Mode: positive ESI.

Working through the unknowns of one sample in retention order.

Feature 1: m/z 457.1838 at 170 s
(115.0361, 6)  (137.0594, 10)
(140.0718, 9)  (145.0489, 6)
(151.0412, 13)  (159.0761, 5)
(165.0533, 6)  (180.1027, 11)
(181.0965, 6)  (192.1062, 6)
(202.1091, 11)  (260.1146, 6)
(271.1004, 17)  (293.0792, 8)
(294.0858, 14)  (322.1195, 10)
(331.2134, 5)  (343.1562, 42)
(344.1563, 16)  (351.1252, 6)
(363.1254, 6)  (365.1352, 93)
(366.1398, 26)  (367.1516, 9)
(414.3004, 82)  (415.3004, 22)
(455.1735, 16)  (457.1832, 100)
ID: Tentative composition C23H30NaO8+.

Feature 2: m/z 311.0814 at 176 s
(92.0497, 18) [C6H6N+]  (108.0447, 37) [C6H6NO+]
(109.0477, 2)  (127.0502, 4)
(141.0531, 4)  (154.0614, 9) [C6H8N3O2+]
(155.0688, 7)  (156.0114, 39) [C6H6NO2S+]
(156.0769, 100) [C6H10N3O2+]  (157.0144, 2)
(157.0794, 6)  (173.0583, 8)
(218.0231, 9) [C6H8N3O4S+ (C6H7N lost)]  (230.0799, 5)
(245.1038, 12) [C12H13N4O2+ (H2O2S lost)]  (311.0810, 17) [C12H15N4O4S+ (precursor)]
ID: [M+H]+ of C12H14N4O4S, probably Sulfadimethoxine, COc1cc(NS(=O)(=O)c2ccc(N)cc2)nc(OC)n1. Likely class: Benzene and substituted derivatives. Confidence 0.79.
Structure candidates for C12H14N4O4S [M+H]+, most likely first: Sulfadimethoxine, COc1cc(NS(=O)(=O)c2ccc(N)cc2)nc(OC)n1, p=79% | sulphamoprine, COc1cc(OC)nc(NS(=O)(=O)c2ccc(N)cc2)n1, p=9% | Sulfadoxine, COc1ncnc(NS(=O)(=O)c2ccc(N)cc2)c1OC, p=5% | none of these, p=7%

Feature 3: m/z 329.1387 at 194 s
(91.0553, 13) [C7H7+]  (105.0701, 10) [C8H9+]
(119.0484, 20) [C8H7O+]  (137.0595, 100) [C8H9O2+]
(138.0635, 15)  (143.0862, 10) [C11H11+]
(145.0642, 34) [C10H9O+]  (151.0405, 18)
(151.0748, 96) [C9H11O2+]  (152.0781, 15)
(166.0783, 5)  (171.0803, 7) [C12H11O+]
(177.0905, 23) [C11H13O2+]  (188.0831, 22) [C12H12O2+•]
(203.1068, 18) [C13H15O2+]  (204.1095, 8)
(205.0881, 29)  (241.1336, 5)
(257.0784, 6)  (269.0800, 11)
(273.1600, 7)  (283.0956, 6)
(285.0779, 13)  (298.1170, 6)
(300.0984, 28)  (301.1030, 9)
(301.1580, 14)  (329.1357, 17) [C19H21O5+ (precursor)]
ID: Composition C19H21O5+; not identified further. A better scan would help confirm this. Confidence 0.96.

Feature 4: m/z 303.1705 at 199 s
(120.0808, 2)  (124.0754, 7) [C7H10NO+]
(148.0759, 7) [C9H10NO+]  (166.0865, 12) [C9H12NO2+]
(174.0913, 2)  (180.1018, 4) [C10H14NO2+]
(187.1228, 2)  (198.1285, 2)
(202.1222, 3)  (213.1045, 3)
(214.1111, 5)  (215.1174, 17) [C13H15N2O+ (C4H8O2 lost)]
(215.1551, 6) [C14H19N2+ (C3H4O3 lost)]  (216.1212, 2)
(226.1227, 4) [C15H16NO+ (C2H7NO2 lost)]  (227.1203, 4)
(228.1264, 10)  (229.1335, 8) [C14H17N2O+ (C3H6O2 lost)]
(230.1412, 12) [C14H18N2O+•]  (231.1479, 4)
(240.1377, 2)  (243.1494, 100) [C15H19N2O+ (C2H4O2 lost)]
(244.1526, 16)  (245.1533, 2)
(274.1308, 3)  (288.1479, 3)
(303.1707, 21) [C17H23N2O3+ (precursor)]
ID: [M+H]+ of C17H22N2O3; a weak lead is CCC1=C(C)C(=O)NC1=Cc1[nH]c(C)c(CCC(=O)O)c1C or something close to it. Confidence 0.52.
Structure candidates for C17H22N2O3 [M+H]+, most likely first: CCC1=C(C)C(=O)NC1=Cc1[nH]c(C)c(CCC(=O)O)c1C, p=20% | CCC1=C(CC)C(=Cc2[nH]cc(CCC(=O)O)c2C)NC1=O, p=4% | CCC1=C(C)C(=O)NC1=Cc1cc(C)c(CCCC(=O)O)[nH]1, p=3% | none of these, p=73%

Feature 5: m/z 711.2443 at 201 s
(137.0600, 22) [C8H9O2+]  (151.0392, 100) [C8H7O3+]
(152.0418, 7)  (153.0541, 8) [C8H9O3+]
(177.0933, 4)  (179.0696, 7) [C10H11O3+]
(189.0909, 3)  (203.0702, 4)
(203.1040, 4)  (205.0867, 7) [C12H13O3+]
(233.0815, 24) [C13H13O4+]  (259.0970, 10) [C15H15O4+]
(277.0857, 8) [C18H13O3+]  (297.1140, 5)
(307.0987, 7)  (309.1117, 10) [C19H17O4+]
(311.0883, 4)  (311.1275, 12) [C19H19O4+]
(321.1109, 3)  (323.1300, 4)
(339.1227, 6) [C20H19O5+]  (357.1312, 11)
(363.1288, 4)  (365.0967, 3)
(369.1404, 5) [C14H25O11+]  (435.1507, 4)
(499.1788, 4)  (709.2302, 5)
ID: Tentative composition C40H39O12+. Confidence 0.82.

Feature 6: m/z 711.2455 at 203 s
(137.0592, 10) [C8H9O2+]  (140.0668, 4)
(151.0390, 100) [C8H7O3+]  (152.0417, 12)
(177.0510, 3)  (179.0720, 9)
(205.0487, 4)  (229.0861, 4)
(231.0656, 5) [C13H11O4+]  (233.0800, 4)
(259.0949, 10)  (265.0865, 3)
(297.1136, 3)  (307.0960, 3)
(309.1149, 3)  (311.0947, 3)
(315.0394, 4)  (325.1024, 3)
(335.1299, 3)  (365.1290, 5)
(366.1473, 3)  (367.1525, 11)
(389.1414, 3)  (541.1885, 5) [C32H29O8+]
(541.2410, 3)  (559.1935, 3)
(595.1882, 4)  (709.2211, 3)
ID: Tentative composition C40H39O12+. A better scan would help confirm this. Confidence 0.82.

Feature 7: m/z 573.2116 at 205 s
(131.0501, 9) [C9H7O+]  (137.0599, 79) [C8H9O2+]
(138.0639, 8)  (151.0390, 100) [C8H7O3+]
(152.0435, 7)  (163.0754, 14) [C10H11O2+]
(175.0383, 8) [C10H7O3+]  (175.0755, 21) [C11H11O2+]
(181.0634, 12)  (183.0806, 8) [C13H11O+]
(187.0756, 14) [C12H11O2+]  (191.0717, 9)
(201.0905, 12) [C13H13O2+]  (213.0924, 14)
(215.1059, 24)  (217.0865, 7) [C13H13O3+]
(219.0669, 14)  (225.0929, 9)
(241.0840, 7)  (259.0971, 17) [C15H15O4+]
(297.1098, 10)  (309.1129, 8) [C19H17O4+]
(325.1089, 7)  (337.1447, 10) [C21H21O4+]
(347.1259, 9)  (375.1605, 20) [C24H23O4+]
(403.1539, 12) [C25H23O5+]  (421.1640, 9) [C25H25O6+]
ID: Tentative composition C33H33O9+. Confidence 0.75.

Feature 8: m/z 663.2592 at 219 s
(137.0598, 100) [C8H9O2+]  (138.0627, 8)
(151.0391, 69) [C8H7O3+]  (152.0420, 6)
(153.0542, 6) [C8H9O3+]  (163.0755, 6) [C10H11O2+]
(175.0755, 10) [C11H11O2+]  (187.0752, 8) [C12H11O2+]
(191.0704, 18) [C11H11O3+]  (259.0962, 12) [C15H15O4+]
(277.0850, 6)  (291.1011, 9) [C19H15O3+]
(297.1123, 66) [C18H17O4+]  (298.1152, 13)
(303.1017, 10) [C20H15O3+]  (307.0976, 9) [C19H15O4+]
(309.1122, 11) [C19H17O4+]  (317.1186, 8) [C21H17O3+]
(321.1128, 17) [C20H17O4+]  (323.1272, 12) [C20H19O4+]
(333.1122, 8) [C21H17O4+]  (335.1284, 18) [C21H19O4+]
(347.1281, 11) [C22H19O4+]  (349.1442, 10) [C22H21O4+]
(359.1287, 7) [C23H19O4+]  (483.1797, 12) [C30H27O6+]
(511.2090, 7)  (539.2068, 6) [C33H31O7+]
ID: Tentative composition C40H39O9+. Confidence 0.59.

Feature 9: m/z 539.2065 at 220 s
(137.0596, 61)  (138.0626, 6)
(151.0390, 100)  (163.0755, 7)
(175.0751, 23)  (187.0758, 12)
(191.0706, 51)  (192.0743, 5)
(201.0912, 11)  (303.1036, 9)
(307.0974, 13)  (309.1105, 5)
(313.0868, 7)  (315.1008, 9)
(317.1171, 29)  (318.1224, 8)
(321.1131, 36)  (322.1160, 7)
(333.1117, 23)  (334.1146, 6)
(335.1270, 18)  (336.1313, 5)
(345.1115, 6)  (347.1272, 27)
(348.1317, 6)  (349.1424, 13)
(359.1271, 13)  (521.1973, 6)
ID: Ranked ion formulas (unconfirmed): C25H35N2O9S+ (score 0.31, explains 97%). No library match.

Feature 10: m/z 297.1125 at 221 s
(166.0798, 8)  (177.0708, 20) [C14H9+]
(194.0725, 15) [C14H10O+•]  (205.0644, 51) [C15H9O+ (C3H8O3 lost)]
(206.0703, 14)  (211.0747, 19)
(221.0597, 20) [C15H9O2+ (C3H8O2 lost)]  (222.0678, 48) [C15H10O2+•]
(223.0736, 16)  (233.0595, 36) [C16H9O2+ (C2H8O2 lost)]
(234.0683, 15) [C16H10O2+•]  (235.0762, 7) [C16H11O2+ (C2H6O2 lost)]
(237.0911, 55) [C16H13O2+ (C2H4O2 lost)]  (238.0936, 13)
(239.0700, 26) [C15H11O3+ (C3H6O lost)]  (249.0516, 7)
(250.0628, 33) [C16H10O3+•]  (251.0701, 22) [C16H11O3+ (C2H6O lost)]
(253.0858, 16) [C16H13O3+ (C2H4O lost)]  (254.0951, 24) [C16H14O3+•]
(255.0988, 7)  (265.0854, 66) [C17H13O3+ (CH4O lost)]
(266.0926, 18)  (267.0660, 30) [C16H11O4+ (C2H6 lost)]
(281.0813, 6) [C17H13O4+ (CH4 lost)]  (282.0874, 61)
(283.0953, 14)  (297.1125, 100) [C18H17O4+ (precursor)]
ID: Ion C18H17O4+, likely [M+H]+ of C18H16O4; structure open. Confidence 0.78.
Structure candidates for C18H16O4 [M+H]+, most likely first: 5-(4-hydroxy-3-methoxyphenyl)-3-methoxynaphthalen-2-ol, COc1cc(-c2cccc3cc(O)c(OC)cc23)ccc1O, p=37% | Dehydroxymethylailanthoidol, C=Cc1cc(OC)c2oc(-c3ccc(O)c(OC)c3)cc2c1, p=11% | 8-(4-hydroxy-3-methoxyphenyl)-3-methoxynaphthalen-2-ol, COc1cc(-c2cccc3cc(OC)c(O)cc23)ccc1O, p=9% | COc1ccc(C=Cc2cc(OC)c3ccoc3c2)cc1O, p=5% | COc1ccc(C=Cc2cc(OC)c3occc3c2)cc1O, p=5% | none of these, p=33%

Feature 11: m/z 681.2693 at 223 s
(137.0602, 39) [C8H9O2+]  (151.0392, 100) [C8H7O3+]
(151.0742, 7)  (152.0416, 10)
(153.0512, 6)  (163.0759, 7) [C10H11O2+]
(175.0737, 4)  (177.0910, 5) [C11H13O2+]
(187.0764, 4)  (193.0863, 5) [C11H13O3+]
(203.1068, 6) [C13H15O2+]  (259.0962, 12) [C15H15O4+]
(297.1135, 12) [C18H17O4+]  (307.0950, 4)
(309.1124, 11) [C19H17O4+]  (310.1187, 5)
(313.1003, 4)  (321.1114, 7)
(322.1180, 4)  (323.1294, 11) [C20H19O4+]
(335.1262, 4)  (337.1062, 10)
(337.2396, 4)  (339.1214, 6)
(339.1581, 5)  (341.1750, 6) [C21H25O4+]
(373.1446, 4)  (377.1395, 4)
ID: [M+H]+ of C40H40O10; best candidate, uncertain: Ramonanin B, (rel)-, C=C1C(c2ccc(O)c(OC)c2)OC(c2ccc(O)c(OC)c2)C12CCC1=C(C2)C(c2ccc(O)c(OC)c2)OC1c1ccc(O)c(OC)c1. Confidence 0.65.
Structure candidates for C40H40O10 [M+H]+, most likely first: Ramonanin B, (rel)-, C=C1C(c2ccc(O)c(OC)c2)OC(c2ccc(O)c(OC)c2)C12CCC1=C(C2)C(c2ccc(O)c(OC)c2)OC1c1ccc(O)c(OC)c1, p=65% | none of these, p=35%

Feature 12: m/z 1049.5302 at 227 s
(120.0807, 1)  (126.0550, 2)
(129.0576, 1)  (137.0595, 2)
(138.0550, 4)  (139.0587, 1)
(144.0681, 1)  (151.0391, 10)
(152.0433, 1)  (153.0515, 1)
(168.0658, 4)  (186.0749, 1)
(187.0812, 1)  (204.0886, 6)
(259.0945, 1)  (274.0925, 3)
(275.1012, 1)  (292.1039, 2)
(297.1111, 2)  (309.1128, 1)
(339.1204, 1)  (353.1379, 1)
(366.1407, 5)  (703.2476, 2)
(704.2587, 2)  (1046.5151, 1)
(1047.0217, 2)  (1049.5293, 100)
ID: Low-mass fragments fit 168.0658 C8H10NO3+, 138.0550 C7H8NO2+, 126.0550 C6H8NO2+, 120.0807 C8H10N+. No confident formula. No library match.

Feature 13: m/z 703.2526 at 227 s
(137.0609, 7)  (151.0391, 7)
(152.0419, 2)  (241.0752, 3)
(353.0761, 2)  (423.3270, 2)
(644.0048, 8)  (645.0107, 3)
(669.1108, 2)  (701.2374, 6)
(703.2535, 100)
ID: Tentative composition C40H40NaO10+. A better scan would help confirm this.

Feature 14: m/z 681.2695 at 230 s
(137.0598, 29) [C8H9O2+]  (138.0636, 3)
(151.0392, 100) [C8H7O3+]  (152.0426, 8)
(153.0549, 4)  (163.0756, 4) [C10H11O2+]
(175.0754, 2)  (179.0704, 3)
(191.0706, 3)  (193.0868, 5) [C11H13O3+]
(201.0903, 2)  (215.1077, 3)
(259.0961, 10) [C15H15O4+]  (297.1129, 10) [C18H17O4+]
(307.0978, 3)  (309.1127, 2)
(339.1241, 3)  (349.1423, 2)
(373.1420, 2)  (387.1581, 2)
(405.1692, 4) [C25H25O5+]  (529.2211, 3)
(539.2050, 3)
ID: [M+H]+ of C40H40O10; best candidate, uncertain: Ramonanin B, (rel)-, C=C1C(c2ccc(O)c(OC)c2)OC(c2ccc(O)c(OC)c2)C12CCC1=C(C2)C(c2ccc(O)c(OC)c2)OC1c1ccc(O)c(OC)c1. Confidence 0.69.
Structure candidates for C40H40O10 [M+H]+, most likely first: Ramonanin B, (rel)-, C=C1C(c2ccc(O)c(OC)c2)OC(c2ccc(O)c(OC)c2)C12CCC1=C(C2)C(c2ccc(O)c(OC)c2)OC1c1ccc(O)c(OC)c1, p=69% | none of these, p=31%

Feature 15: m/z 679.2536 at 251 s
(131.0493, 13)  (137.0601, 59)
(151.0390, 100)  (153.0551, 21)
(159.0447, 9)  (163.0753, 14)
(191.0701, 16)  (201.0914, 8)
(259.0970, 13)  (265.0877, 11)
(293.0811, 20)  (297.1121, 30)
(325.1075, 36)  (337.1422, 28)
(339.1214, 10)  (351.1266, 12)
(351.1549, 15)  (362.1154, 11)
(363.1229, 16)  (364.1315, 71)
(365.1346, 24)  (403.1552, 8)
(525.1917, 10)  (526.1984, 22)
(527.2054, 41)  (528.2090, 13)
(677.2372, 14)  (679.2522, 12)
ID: Low-mass fragments fit 153.0551 C8H9O3+, 137.0601 C8H9O2+. Ranked ion formulas (unconfirmed): C26H44N2NaO17+ (score 0.10, explains 100%). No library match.

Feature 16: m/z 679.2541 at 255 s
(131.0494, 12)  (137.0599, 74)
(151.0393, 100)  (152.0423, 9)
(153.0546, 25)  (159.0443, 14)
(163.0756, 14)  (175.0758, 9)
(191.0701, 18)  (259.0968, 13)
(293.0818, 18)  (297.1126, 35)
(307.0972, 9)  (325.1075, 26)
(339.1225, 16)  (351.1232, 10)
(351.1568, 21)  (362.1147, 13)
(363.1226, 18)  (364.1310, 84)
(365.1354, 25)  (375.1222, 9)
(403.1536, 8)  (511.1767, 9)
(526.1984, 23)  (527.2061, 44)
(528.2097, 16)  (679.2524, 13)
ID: Low-mass fragments fit 153.0546 C8H9O3+. Ranked ion formulas (unconfirmed): C26H44N2NaO17+ (score 0.10, explains 100%); C28H43N2O17+ (score 0.08, explains 100%). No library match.

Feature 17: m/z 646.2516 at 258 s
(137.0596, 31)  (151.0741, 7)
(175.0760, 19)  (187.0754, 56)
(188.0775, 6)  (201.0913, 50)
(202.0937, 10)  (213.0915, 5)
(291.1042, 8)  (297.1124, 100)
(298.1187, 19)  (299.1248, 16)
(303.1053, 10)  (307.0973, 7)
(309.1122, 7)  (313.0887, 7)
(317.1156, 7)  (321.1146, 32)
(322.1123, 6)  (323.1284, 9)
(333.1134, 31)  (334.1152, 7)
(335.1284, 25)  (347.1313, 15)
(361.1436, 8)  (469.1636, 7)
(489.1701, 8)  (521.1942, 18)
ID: No confident formula. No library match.

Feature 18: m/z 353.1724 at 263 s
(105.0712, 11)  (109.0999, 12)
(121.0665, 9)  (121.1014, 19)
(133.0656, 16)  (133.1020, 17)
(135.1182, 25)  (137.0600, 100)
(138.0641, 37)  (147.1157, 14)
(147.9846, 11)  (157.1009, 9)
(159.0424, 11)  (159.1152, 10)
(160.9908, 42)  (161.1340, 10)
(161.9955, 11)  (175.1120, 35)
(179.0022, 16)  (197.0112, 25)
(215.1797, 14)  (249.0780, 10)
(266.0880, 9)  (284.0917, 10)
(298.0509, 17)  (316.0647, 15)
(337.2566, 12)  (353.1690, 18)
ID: Tentative composition C20H26NaO4+. A better scan would help confirm this.

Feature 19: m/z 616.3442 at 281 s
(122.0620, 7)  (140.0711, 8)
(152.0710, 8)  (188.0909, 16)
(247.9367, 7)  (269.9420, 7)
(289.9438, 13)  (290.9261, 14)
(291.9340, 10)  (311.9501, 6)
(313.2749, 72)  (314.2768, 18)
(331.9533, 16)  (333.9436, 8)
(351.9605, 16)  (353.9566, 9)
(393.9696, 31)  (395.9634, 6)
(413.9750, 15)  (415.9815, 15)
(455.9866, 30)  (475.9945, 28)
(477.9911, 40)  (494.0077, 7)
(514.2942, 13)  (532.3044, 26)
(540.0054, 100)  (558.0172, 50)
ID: Ion C27H55NO12P+, likely [M+H]+ of C27H54NO12P; structure open. Much of the strong signal is not assigned to this ion.
